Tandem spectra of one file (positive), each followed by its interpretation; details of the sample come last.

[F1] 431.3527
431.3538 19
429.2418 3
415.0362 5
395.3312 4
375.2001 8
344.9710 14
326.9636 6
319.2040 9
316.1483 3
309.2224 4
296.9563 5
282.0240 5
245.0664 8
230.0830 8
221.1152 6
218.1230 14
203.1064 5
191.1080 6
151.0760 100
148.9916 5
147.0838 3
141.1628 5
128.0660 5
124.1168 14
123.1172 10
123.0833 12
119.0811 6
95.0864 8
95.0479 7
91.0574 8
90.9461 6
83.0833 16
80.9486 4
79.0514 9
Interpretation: Tentative composition C28H47O3+. Confidence 0.52. Observed at 5.8 min.
Peak formulas, by exact mass: 431.3538 = precursor; 203.1064 = C13H15O2+; 151.0760 = C9H11O2+; 141.1628 = C10H21+; 123.1172 = C9H15+; 95.0479 = C6H7O+

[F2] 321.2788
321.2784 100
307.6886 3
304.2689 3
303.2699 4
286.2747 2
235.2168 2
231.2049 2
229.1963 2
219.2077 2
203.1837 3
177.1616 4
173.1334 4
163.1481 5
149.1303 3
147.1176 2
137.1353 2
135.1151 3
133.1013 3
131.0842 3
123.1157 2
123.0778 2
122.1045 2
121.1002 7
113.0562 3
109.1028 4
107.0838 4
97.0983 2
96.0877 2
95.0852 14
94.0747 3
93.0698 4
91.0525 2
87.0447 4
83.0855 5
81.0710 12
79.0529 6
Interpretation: The ion is C21H37O2+. Observed at 5.8 min.

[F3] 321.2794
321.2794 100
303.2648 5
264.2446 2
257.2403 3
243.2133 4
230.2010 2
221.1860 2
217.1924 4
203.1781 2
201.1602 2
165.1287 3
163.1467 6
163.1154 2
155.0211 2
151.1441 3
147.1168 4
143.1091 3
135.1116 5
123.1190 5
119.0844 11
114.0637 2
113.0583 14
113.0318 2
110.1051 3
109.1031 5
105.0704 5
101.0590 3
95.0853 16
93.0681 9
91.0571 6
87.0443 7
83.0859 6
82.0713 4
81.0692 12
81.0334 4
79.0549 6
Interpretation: The ion is C21H37O2+. Observed at 5.9 min.

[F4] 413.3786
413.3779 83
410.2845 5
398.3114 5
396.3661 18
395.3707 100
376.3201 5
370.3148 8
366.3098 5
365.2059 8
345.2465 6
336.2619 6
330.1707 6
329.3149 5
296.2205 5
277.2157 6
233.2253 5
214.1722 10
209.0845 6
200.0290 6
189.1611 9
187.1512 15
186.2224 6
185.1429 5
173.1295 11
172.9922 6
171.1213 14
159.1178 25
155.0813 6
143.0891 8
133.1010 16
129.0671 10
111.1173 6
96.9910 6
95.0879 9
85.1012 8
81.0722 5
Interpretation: Tentative composition C29H49O+. Observed at 5.9 min.

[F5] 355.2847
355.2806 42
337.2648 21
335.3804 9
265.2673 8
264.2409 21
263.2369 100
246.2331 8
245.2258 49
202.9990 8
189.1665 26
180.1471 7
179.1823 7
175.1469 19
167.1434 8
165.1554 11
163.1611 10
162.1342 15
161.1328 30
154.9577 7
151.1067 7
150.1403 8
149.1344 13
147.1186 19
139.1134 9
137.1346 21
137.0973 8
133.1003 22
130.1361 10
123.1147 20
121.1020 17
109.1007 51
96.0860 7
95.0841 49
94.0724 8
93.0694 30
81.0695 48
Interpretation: Probably MG 18:2, C21H38O4, as [M+H]+. Confidence 0.76. Observed at 5.9 min.
Peak formulas, by exact mass: 355.2806 = precursor; 263.2369 = C18H31O+ (C3H8O3 lost); 245.2258 = C18H29+; 175.1469 = C13H19+; 167.1434 = C11H19O+; 161.1328 = C12H17+; 133.1003 = C10H13+; 109.1007 = C8H13+; 93.0694 = C7H9+; 81.0695 = C6H9+

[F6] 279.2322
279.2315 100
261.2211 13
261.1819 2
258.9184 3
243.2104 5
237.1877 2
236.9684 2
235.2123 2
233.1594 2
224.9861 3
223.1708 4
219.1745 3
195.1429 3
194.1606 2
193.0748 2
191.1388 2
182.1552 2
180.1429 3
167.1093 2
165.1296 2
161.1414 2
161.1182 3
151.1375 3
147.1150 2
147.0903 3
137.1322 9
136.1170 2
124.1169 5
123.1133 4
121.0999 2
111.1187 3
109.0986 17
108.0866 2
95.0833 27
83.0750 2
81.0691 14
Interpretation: The ion is C18H31O2+. Observed at 6.0 min.

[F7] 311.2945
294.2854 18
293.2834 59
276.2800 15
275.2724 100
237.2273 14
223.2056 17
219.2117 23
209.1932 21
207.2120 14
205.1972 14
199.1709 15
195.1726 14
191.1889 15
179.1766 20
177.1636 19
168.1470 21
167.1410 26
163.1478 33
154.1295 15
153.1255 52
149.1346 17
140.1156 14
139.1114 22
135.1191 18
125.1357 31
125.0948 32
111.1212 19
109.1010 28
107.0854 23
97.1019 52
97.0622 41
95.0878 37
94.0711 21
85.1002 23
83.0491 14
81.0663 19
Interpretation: The ion is C20H39O2+. Some main peaks are unassigned, so the spectrum may be mixed. Observed at 6.1 min.

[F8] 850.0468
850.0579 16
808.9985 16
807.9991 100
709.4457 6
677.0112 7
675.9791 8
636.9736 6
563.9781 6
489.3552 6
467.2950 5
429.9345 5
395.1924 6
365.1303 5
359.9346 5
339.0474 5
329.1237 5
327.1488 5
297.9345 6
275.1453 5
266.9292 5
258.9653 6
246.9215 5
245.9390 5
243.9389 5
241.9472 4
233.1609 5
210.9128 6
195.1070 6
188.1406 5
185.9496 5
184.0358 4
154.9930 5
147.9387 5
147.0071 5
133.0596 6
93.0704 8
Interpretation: Neutral losses: C3H6 to 807.9991. Small ions: 93.0704 C7H9+. No formula scored well. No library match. Observed at 6.1 min.

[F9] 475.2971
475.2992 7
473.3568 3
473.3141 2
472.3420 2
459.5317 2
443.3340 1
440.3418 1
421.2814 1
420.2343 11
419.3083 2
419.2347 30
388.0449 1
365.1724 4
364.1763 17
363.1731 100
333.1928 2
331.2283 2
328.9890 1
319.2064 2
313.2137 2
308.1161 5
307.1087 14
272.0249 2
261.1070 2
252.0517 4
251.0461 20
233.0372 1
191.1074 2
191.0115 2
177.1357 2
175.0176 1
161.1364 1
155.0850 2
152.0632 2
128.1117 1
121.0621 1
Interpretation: The ion is C28H44O4P+. This scan alone may not settle the call. Observed at 6.3 min.

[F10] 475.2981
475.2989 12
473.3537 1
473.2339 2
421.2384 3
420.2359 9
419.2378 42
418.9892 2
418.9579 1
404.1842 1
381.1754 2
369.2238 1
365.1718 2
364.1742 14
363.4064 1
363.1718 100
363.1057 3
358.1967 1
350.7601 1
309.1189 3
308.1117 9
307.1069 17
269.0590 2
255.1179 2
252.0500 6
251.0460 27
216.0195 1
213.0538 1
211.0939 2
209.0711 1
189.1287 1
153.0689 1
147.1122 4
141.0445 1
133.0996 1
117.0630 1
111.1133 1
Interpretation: [M+H]+ of C28H43O4P; best candidate, uncertain: bis(2,4-ditert-butylphenyl) hydrogen phosphate, CC(C)(C)c1ccc(OP(=O)(O)Oc2ccc(C(C)(C)C)cc2C(C)(C)C)c(C(C)(C)C)c1. This scan alone may not settle the call. Confidence 0.53. Observed at 6.3 min.
Possible structures for C28H43O4P [M+H]+ (probability): bis(2,4-ditert-butylphenyl) hydrogen phosphate, CC(C)(C)c1ccc(OP(=O)(O)Oc2ccc(C(C)(C)C)cc2C(C)(C)C)c(C(C)(C)C)c1 0.53; bis(3,5-ditert-butylphenyl) hydrogen phosphate, CC(C)(C)c1cc(OP(=O)(O)Oc2cc(C(C)(C)C)cc(C(C)(C)C)c2)cc(C(C)(C)C)c1 0.03; none of these 0.44
Peak formulas, by exact mass: 475.2989 = precursor; 363.1718 = C20H28O4P+; 251.0460 = C12H12O4P+

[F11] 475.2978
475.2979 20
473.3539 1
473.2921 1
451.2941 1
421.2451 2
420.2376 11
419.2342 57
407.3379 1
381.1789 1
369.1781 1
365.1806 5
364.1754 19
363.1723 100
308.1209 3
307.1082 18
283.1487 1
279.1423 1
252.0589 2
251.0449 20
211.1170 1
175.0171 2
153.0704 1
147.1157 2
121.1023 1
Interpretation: Likely formula C28H43O4P ([M+H]+, ion C28H44O4P+). Confidence 0.87. Observed at 6.3 min.
Possible structures for C28H43O4P [M+H]+ (probability): bis(2,4-ditert-butylphenyl) hydrogen phosphate, CC(C)(C)c1ccc(OP(=O)(O)Oc2ccc(C(C)(C)C)cc2C(C)(C)C)c(C(C)(C)C)c1 0.30; bis(2,6-ditert-butylphenyl) hydrogen phosphate, CC(C)(C)c1cccc(C(C)(C)C)c1OP(=O)(O)Oc1c(C(C)(C)C)cccc1C(C)(C)C 0.07; CC(C)(C)CC(C)(C)c1ccc(OP(=O)(O)Oc2ccc(C(C)(C)CC(C)(C)C)cc2)cc1 0.04; bis(3,5-ditert-butylphenyl) hydrogen phosphate, CC(C)(C)c1cc(OP(=O)(O)Oc2cc(C(C)(C)C)cc(C(C)(C)C)c2)cc(C(C)(C)C)c1 0.03; none of these 0.56
Peak formulas, by exact mass: 475.2979 = precursor; 419.2342 = C24H36O4P+ (C4H8 lost); 363.1723 = C20H28O4P+; 307.1082 = C16H20O4P+

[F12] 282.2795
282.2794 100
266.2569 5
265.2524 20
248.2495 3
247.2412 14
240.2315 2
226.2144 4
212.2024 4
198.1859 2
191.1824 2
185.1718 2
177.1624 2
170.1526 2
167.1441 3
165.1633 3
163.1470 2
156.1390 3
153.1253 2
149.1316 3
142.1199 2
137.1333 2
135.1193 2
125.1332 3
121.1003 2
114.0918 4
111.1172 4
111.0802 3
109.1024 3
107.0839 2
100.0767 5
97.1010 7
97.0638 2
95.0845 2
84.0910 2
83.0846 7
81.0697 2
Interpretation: Tentatively the lipid FA 18:1 amide (C18H35NO, [M+H]+). Confidence 0.60. Observed at 6.3 min.
Peak formulas, by exact mass: 282.2794 = precursor; 265.2524 = C18H33O+ (NH3 lost); 247.2412 = C18H31+ (H2O + NH3 lost); 240.2315 = C15H30NO+ (C3H6 lost); 170.1526 = C10H20NO+; 165.1633 = C12H21+; 149.1316 = C11H17+; 121.1003 = C9H13+; 114.0918 = C6H12NO+; 111.1172 = C8H15+; 111.0802 = C7H11O+; 97.1010 = C7H13+; 97.0638 = C6H9O+; 95.0845 = C7H11+; 83.0846 = C6H11+; 81.0697 = C6H9+

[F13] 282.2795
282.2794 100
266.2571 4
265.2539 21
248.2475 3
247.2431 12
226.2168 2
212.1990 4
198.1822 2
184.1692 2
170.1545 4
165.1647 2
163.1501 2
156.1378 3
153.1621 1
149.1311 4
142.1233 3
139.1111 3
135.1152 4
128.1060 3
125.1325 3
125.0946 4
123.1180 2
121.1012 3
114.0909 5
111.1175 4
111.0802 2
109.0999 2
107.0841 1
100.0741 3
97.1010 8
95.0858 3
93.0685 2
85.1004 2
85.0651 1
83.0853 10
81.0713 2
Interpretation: The ion is C18H36NO+. Observed at 6.4 min.

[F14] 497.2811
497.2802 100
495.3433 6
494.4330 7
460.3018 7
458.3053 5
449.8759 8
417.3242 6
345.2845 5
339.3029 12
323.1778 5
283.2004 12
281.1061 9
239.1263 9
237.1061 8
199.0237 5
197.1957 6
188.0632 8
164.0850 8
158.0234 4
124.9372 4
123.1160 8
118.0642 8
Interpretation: Tentative composition C28H43NaO4P+. Another ion of the same compound would help confirm this. Observed at 6.4 min.

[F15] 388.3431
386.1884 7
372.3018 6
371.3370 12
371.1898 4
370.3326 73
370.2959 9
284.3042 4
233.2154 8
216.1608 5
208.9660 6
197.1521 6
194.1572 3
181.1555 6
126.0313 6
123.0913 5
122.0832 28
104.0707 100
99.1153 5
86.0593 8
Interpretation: Tentative composition C22H46NO4+. This scan alone may not settle the call. Observed at 6.4 min.
